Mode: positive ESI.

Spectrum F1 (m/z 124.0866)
42.034;82% <C2H4N+ (loss of C4H6N2)>
43.019;1%
66.031;3%
67.016;4%
67.935;6%
69.054;2%
83.023;7%
83.061;56% <C4H7N2+ (loss of C2H3N)>
96.040;8%
96.078;9%
107.059;12%
107.072;7%
109.071;5%
124.086;100% <C6H10N3+ (precursor)>
ID: Best ion formula, uncertain: C6H10N3+. The call may need more than this one scan. (p = 0.84).

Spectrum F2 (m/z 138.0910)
41.039;9% <C3H5+ (loss of C5H7NO)>
41.054;1%
43.018;9% <C2H3O+ (loss of C6H9N)>
55.018;1%
65.038;2% <C5H5+ (loss of C3H7NO)>
77.039;8% <C6H5+ (loss of C2H7NO)>
94.064;5% <C6H8N+ (loss of C2H4O)>
95.074;17%
97.075;5%
108.077;1%
110.097;4% <C7H12N+ (loss of CO)>
121.089;37% <C8H11N+•>
121.121;1%
138.091;100% <C8H12NO+ (precursor)>
ID: C8H12NO+; most likely C8H11NO as [M+H]+. No structure assigned. (p = 0.72).
Candidates, with the chance of each: 2,4,6-Trimethylpyridine 1-oxide, Cc1cc(C)[n+]([O-])c(C)c1 as [M+H]+: 25%; 1-hydroxy-2,4,5-trimethylpyridin-1-ium, Cc1cc(C)[n+](O)cc1C as [M]+: 13%; 1-hydroxy-2,3,6-trimethylpyridin-1-ium, Cc1ccc(C)[n+](O)c1C as [M]+: 9%; 1-hydroxy-2,3,4-trimethylpyridin-1-ium, Cc1cc[n+](O)c(C)c1C as [M]+: 7%; 2,3,5-trimethyl-1-oxidopyridin-1-ium, Cc1cc(C)c(C)[n+]([O-])c1 as [M+H]+: 4%; none of these: 42%

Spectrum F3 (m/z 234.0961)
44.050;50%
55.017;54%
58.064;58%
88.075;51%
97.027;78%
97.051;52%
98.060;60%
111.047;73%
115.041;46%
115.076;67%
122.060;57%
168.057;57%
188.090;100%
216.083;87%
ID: C9H16NO6+; most likely C9H15NO6 as [M+H]+. No structure assigned.

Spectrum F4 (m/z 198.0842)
43.017;27% <C2H3O+ (loss of C4H10N3NaO2)>
44.049;31% <C2H6N+ (loss of C4H7N2NaO3)>
70.065;28% <C4H8N+ (loss of C2H5N2NaO3)>
81.069;32%
85.101;26%
100.113;100%
181.058;11% <C6H10N2NaO3+ (loss of NH3)>
198.081;42%
ID: Ion formula C6H13N3NaO3+; adduct and structure open. This ion alone may not settle the call. (p = 0.95).

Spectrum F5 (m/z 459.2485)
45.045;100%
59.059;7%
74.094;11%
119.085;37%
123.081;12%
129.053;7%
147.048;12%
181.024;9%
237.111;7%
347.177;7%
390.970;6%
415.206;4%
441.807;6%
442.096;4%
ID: Ranked ion formulas (unconfirmed): C25H35N2O6+, score 0.17. Fragments with one fitting formula: 123.081 C8H11O+, 119.085 C9H11+.

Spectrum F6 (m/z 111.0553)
42.033;5% <C2H4N+ (loss of C3H3NO)>
43.055;9% <C3H7+ (loss of C2N2O)>
54.034;11% <C3H4N+ (loss of C2H3NO)>
55.039;11%
56.050;19% <C3H6N+ (loss of C2HNO)>
57.054;12%
67.038;11%
81.045;11% <C4H5N2+ (loss of CH2O)>
82.052;100%
83.060;47% <C4H7N2+ (loss of CO)>
84.064;25%
93.045;18% <C5H5N2+ (loss of H2O)>
94.049;13%
111.055;8% <C5H7N2O+ (precursor)>
ID: [M+H]+ of C5H6N2O, probably Imidazole-4-acetaldehyde, O=CCc1c[nH]cn1. (p = 0.80).
Candidates for C5H6N2O [M+H]+, with the chance of each: Imidazole-4-acetaldehyde, O=CCc1c[nH]cn1: 80%; none of these: 20%

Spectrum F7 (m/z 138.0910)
41.039;16% <C3H5+ (loss of C5H7NO)>
42.034;4% <C2H4N+ (loss of C6H8O)>
43.018;13% <C2H3O+ (loss of C6H9N)>
82.064;5%
83.059;14%
93.069;13% <C7H9+ (loss of CH3NO)>
94.066;7% <C6H8N+ (loss of C2H4O)>
95.072;28%
96.080;12% <C6H10N+ (loss of C2H2O)>
109.085;6%
110.095;26% <C7H12N+ (loss of CO)>
121.088;66% <C8H11N+•>
122.092;6%
138.091;100% <C8H12NO+ (precursor)>
ID: C8H12NO+; most likely C8H11NO as [M+H]+. No structure assigned. (p = 0.72).
Candidates, with the chance of each: 2,4,6-Trimethylpyridine 1-oxide, Cc1cc(C)[n+]([O-])c(C)c1 as [M+H]+: 25%; 1-hydroxy-2,4,5-trimethylpyridin-1-ium, Cc1cc(C)[n+](O)cc1C as [M]+: 13%; 1-hydroxy-2,3,6-trimethylpyridin-1-ium, Cc1ccc(C)[n+](O)c1C as [M]+: 9%; 1-hydroxy-2,3,4-trimethylpyridin-1-ium, Cc1cc[n+](O)c(C)c1C as [M]+: 7%; 2,3,5-trimethyl-1-oxidopyridin-1-ium, Cc1cc(C)c(C)[n+]([O-])c1 as [M+H]+: 4%; none of these: 42%

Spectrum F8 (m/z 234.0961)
44.049;92% <C2H6N+ (loss of C7H10O6)>
45.034;39% <C2H5O+ (loss of C7H11NO5)>
56.050;35% <C3H6N+ (loss of C6H10O6)>
60.043;35%
69.034;65% <C4H5O+ (loss of C5H11NO5)>
86.062;39%
90.055;68% <C3H8NO2+ (loss of C6H8O4)>
97.027;32%
98.059;38% <C5H8NO+ (loss of C4H8O5)>
112.039;39% <C5H6NO2+ (loss of C4H10O4)>
124.076;60% <C7H10NO+ (loss of C2H6O5)>
143.058;54%
170.082;68% <C8H12NO3+ (loss of CH2O2 + H2O)>
216.083;100%
ID: C9H16NO6+; most likely C9H15NO6 as [M+H]+. No structure assigned. (p = 0.83).

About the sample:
Source: Homo sapiens
MS platform: 6545 Q-TOF LC/MS
Dataset: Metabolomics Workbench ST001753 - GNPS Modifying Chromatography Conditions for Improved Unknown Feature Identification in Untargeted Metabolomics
